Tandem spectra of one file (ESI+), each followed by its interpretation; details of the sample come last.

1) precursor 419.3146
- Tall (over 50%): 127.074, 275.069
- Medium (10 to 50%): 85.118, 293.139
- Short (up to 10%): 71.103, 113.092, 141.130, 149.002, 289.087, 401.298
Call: Ion formula C26H43O4+; adduct and structure open. This scan alone may not settle the call. Much of the strong signal is not assigned to this ion. Retention time: 13.2 min.

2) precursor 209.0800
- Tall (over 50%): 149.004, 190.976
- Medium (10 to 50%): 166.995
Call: Ion formula C11H13O4+; adduct and structure open. This scan alone may not settle the call. Much of the strong signal is not assigned to this ion. Retention time: 13.2 min.

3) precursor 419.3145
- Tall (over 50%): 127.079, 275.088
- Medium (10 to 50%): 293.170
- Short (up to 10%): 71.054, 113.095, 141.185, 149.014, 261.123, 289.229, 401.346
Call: Ion formula C26H43O4+; adduct and structure open. This scan alone may not settle the call. Much of the strong signal is not assigned to this ion. Retention time: 13.3 min.

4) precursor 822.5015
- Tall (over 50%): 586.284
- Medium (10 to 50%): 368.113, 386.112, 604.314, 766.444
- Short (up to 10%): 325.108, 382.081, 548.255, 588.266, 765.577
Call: Ion formula probably C48H69N3NaO7+. This scan alone may not settle the call. Retention time: 13.4 min.

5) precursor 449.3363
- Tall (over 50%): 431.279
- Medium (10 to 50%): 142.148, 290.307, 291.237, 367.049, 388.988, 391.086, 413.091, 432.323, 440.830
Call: Ion formula probably C26H45N2O4+. This scan alone may not settle the call. Much of the strong signal is not assigned to this ion. Retention time: 13.5 min.

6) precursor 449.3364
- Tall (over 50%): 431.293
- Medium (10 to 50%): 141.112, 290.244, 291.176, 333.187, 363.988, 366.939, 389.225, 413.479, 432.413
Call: Ion formula probably C26H45N2O4+. This scan alone may not settle the call. Much of the strong signal is not assigned to this ion. Retention time: 13.7 min.

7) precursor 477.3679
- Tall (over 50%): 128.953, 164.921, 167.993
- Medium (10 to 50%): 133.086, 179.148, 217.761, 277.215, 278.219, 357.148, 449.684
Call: By mass alone: 133.086 C6H13O3+. Retention time: 13.7 min.

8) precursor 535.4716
- Tall (over 50%): 535.471 [precursor]
- Medium (10 to 50%): 95.085 [C7H11+], 97.101 [C7H13+], 109.101 [C8H13+], 121.101 [C9H13+], 123.117 [C9H15+], 135.117 [C10H15+], 191.179 [C14H23+], 209.190 [C14H25O+], 253.252 [C17H33O+]
Call: Ion formula probably C34H63O4+. Retention time: 13.7 min.

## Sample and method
Mass spectrometer: LTQ Velos ETD
Run type: pooled QC
Method: LC-MS/MS lipidomics positive mode
Study: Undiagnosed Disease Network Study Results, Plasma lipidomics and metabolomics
